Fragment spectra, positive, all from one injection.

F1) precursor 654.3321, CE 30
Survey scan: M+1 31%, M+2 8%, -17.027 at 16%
- major, >40%: 637.3050 [C33H51O8P2+ (NH3 lost)]
- minor, <10%: 123.1167, 184.0729 [C5H15NO4P+], 393.0871, 525.1759, 581.2462, 637.4431, 638.3110
What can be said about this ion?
Tentative composition C33H54NO8P2+. This spectrum alone may not be enough to confirm it. tR 4.4 min.
Structure candidates for C33H50O8P2 [M+NH4]+, most likely first: CC(C)(C)c1ccc(OP2(=O)OCC3(CO2)COP(=O)(Oc2ccc(C(C)(C)C)cc2C(C)(C)C)OC3)c(C(C)(C)C)c1 0.34; none of these 0.66

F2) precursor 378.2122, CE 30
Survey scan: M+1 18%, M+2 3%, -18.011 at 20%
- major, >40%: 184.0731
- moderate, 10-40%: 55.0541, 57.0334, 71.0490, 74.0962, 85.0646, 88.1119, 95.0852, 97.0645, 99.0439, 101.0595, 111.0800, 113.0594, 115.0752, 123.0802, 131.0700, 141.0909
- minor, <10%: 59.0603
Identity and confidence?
By mass alone: 141.0909 C8H13O2+, 131.0700 C6H11O3+, 123.0802 C8H11O+, 115.0752 C6H11O2+, 113.0594 C6H9O2+, 111.0800 C7H11O+, 101.0595 C5H9O2+, 99.0439 C5H7O2+, 97.0645 C6H9O+, 95.0852 C7H11+, 88.1119 C5H14N+, 85.0646 C5H9O+, 74.0962 C4H12N+, 71.0490 C4H7O+, 59.0603 C2H7N2+, 57.0334 C3H5O+, 55.0541 C4H7+. tR 4.4 min.

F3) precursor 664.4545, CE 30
- major, >40%: 184.0734 [C5H15NO4P+]
- moderate, 10-40%: 84.0809 [C5H10N+], 123.1170 [C9H15+], 202.1078 [C9H16NO4+], 216.1232 [C10H18NO4+]
- minor, <10%: 81.0694 [C6H9+], 102.0914 [C5H12NO+], 284.1859 [C15H26NO4+], 285.1809, 360.1644, 496.2677, 523.3920, 631.0408
Identity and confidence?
Probably PS O-28:1, C34H66NO9P, as [M+H]+. The spectrum may be mixed. tR 4.4 min.

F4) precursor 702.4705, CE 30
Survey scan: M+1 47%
- major, >40%: 184.0732 [C5H15NO4P+]
- minor, <10%: 89.0597, 133.0867, 702.4616 [C37H69NO9P+ precursor]
Identity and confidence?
Tentative composition C37H69NO9P+. tR 4.4 min.

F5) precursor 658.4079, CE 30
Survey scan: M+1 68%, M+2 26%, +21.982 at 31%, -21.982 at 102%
- major, >40%: 89.0597, 133.0859, 517.3875 [C32H53O5+]
- moderate, 10-40%: 123.1175 [C9H15+], 174.0534, 177.1127, 184.0732 [C5H15NO4P+], 289.2430, 341.3031, 382.7705
Identity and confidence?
Tentative composition C34H61NO9P+. tR 4.4 min.

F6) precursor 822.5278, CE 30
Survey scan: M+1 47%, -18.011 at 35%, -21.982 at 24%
- major, >40%: 184.0732 [C5H15NO4P+]
- minor, <10%: 86.0965, 185.0766, 639.4590
What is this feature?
Tentative composition C45H77NO10P+. tR 4.4 min.

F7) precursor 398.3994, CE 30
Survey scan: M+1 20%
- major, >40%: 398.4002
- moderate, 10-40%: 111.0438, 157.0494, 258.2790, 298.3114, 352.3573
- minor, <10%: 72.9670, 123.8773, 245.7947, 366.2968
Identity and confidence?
Tentative composition C25H52NO2+. tR 4.4 min.

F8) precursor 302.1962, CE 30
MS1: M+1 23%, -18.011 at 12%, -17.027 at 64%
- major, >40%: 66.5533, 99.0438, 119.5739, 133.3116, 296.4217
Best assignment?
The ion is C15H28NO5+. A better scan would help confirm this. Much of the strong signal is not assigned to this ion. tR 4.4 min.

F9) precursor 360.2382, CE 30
- major, >40%: 88.1120 [C5H14N+], 123.0805 [C8H11O+], 129.7630
- moderate, 10-40%: 58.9803, 69.3582, 85.8363
What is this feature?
Tentative composition C18H34NO6+. A better scan would help confirm this. The spectrum may be mixed. tR 4.4 min.

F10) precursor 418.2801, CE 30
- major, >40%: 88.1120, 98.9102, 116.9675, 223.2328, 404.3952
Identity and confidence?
The ion is C21H40NO7+. A better scan would help confirm this. Much of the strong signal is not assigned to this ion. The spectrum may be mixed. tR 4.4 min.

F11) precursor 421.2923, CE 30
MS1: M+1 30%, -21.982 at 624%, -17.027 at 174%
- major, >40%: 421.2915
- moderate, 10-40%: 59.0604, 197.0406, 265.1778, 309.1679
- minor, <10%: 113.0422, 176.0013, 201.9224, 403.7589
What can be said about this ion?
Tentative composition C23H42NaO5+. This ion alone may not settle the call. tR 4.4 min.

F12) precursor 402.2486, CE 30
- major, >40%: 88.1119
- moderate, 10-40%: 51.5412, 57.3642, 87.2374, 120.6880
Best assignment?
Tentative composition C20H36NO7+. A better scan would help confirm this. Much of the strong signal is not assigned to this ion. The spectrum may be mixed. tR 4.4 min.

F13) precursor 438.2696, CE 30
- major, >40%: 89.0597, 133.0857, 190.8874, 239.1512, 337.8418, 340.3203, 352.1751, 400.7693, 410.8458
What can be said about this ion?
Tentative composition C20H40NO9+. This ion alone may not settle the call. The spectrum may be mixed. tR 4.4 min.

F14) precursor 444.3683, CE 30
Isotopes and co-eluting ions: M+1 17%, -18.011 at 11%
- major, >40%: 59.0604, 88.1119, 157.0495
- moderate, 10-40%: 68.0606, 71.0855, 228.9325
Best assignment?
By mass alone: 157.0495 C7H9O4+, 88.1119 C5H14N+, 71.0855 C5H11+, 59.0604 C2H7N2+. tR 4.4 min.

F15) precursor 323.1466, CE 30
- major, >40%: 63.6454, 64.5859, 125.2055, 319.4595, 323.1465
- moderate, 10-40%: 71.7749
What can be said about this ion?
Tentative composition C15H24NaO6+. This ion alone may not settle the call. Much of the strong signal is not assigned to this ion. The spectrum may be mixed. tR 4.4 min.

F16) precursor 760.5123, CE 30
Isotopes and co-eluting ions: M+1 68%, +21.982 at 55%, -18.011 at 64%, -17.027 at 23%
- major, >40%: 184.0732 [C5H15NO4P+]
- minor, <10%: 86.0962 [C5H12N+]
Annotation?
Likely formula C40H74NO10P ([M+H]+, ion C40H75NO10P+). tR 4.4 min.

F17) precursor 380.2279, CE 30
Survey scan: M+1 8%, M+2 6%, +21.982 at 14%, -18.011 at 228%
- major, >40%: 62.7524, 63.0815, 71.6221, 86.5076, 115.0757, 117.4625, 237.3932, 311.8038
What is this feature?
Tentative composition C17H34NO8+. This ion alone may not settle the call. Much of the strong signal is not assigned to this ion. tR 4.4 min.

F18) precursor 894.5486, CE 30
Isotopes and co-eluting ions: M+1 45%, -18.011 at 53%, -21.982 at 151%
- major, >40%: 184.0732 [C5H15NO4P+]
- minor, <10%: 124.9997, 711.4778, 894.5530 [C48H81NO12P+ precursor]
Which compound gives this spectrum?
Likely formula C48H80NO12P ([M+H]+, ion C48H81NO12P+). A better scan would help confirm this. tR 4.4 min.

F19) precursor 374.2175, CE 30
- major, >40%: 88.1120 [C5H14N+], 125.0965 [C8H13O+], 137.0947, 352.8307
- moderate, 10-40%: 78.0715, 115.0419 [C8H5N+•]
Best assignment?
Tentative composition C18H32NO7+. A better scan would help confirm this. The spectrum may be mixed. tR 4.4 min.

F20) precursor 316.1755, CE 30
- major, >40%: 102.0914 [C5H12NO+], 111.0436 [C6H7O2+], 123.1163 [C9H15+], 233.8988, 265.8968
Which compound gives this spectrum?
Tentative composition C15H26NO6+. A better scan would help confirm this. The spectrum may be mixed. tR 4.4 min.

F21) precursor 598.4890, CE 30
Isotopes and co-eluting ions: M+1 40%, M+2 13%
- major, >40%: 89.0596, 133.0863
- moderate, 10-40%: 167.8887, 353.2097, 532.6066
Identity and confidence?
Likely formula C31H64O9 ([M+NH4]+, ion C31H68NO9+). tR 4.4 min.
Structure candidates for C31H64O9 [M+NH4]+, most likely first: CCCCCCCCCCCCCCCOCCOCCOCCOCCOCCOCCOCCOCCO 0.18; CCCCCCCCOCCOCCOCCOCCOCCOCCOCCOCCOCCCCCCC 0.04; none of these 0.78

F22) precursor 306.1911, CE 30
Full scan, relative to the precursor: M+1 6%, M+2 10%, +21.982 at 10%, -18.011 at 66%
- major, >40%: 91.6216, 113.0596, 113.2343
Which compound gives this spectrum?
Tentative composition C14H28NO6+. A better scan would help confirm this. Much of the strong signal is not assigned to this ion. tR 4.4 min.

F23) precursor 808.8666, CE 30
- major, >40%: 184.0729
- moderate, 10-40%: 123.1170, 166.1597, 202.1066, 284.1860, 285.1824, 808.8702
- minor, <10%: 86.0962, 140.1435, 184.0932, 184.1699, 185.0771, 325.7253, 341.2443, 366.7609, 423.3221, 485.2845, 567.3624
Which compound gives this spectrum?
By mass alone: 140.1435 C9H18N+, 123.1170 C9H15+, 86.0962 C5H12N+. The spectrum may be mixed. tR 4.4 min.

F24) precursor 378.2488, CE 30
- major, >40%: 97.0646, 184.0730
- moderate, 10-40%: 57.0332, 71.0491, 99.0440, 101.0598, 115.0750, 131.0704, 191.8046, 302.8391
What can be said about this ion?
By mass alone: 131.0704 C6H11O3+, 115.0750 C6H11O2+, 101.0598 C5H9O2+, 99.0440 C5H7O2+, 97.0646 C6H9O+, 71.0491 C4H7O+, 57.0332 C3H5O+. The spectrum may be mixed. tR 4.4 min.

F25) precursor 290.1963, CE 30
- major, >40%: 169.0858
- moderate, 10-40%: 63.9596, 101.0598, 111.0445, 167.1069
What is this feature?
Tentative composition C14H28NO5+. A better scan would help confirm this. Much of the strong signal is not assigned to this ion. The spectrum may be mixed. tR 4.4 min.

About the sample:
Acquired on: Thermo Orbitrap ID-X Tribrid
Study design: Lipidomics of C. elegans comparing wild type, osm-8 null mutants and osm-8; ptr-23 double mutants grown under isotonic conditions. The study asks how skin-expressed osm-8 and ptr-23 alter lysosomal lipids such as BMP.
Method: positive mode lipidomics, C18
Run type: pooled QC
Sample: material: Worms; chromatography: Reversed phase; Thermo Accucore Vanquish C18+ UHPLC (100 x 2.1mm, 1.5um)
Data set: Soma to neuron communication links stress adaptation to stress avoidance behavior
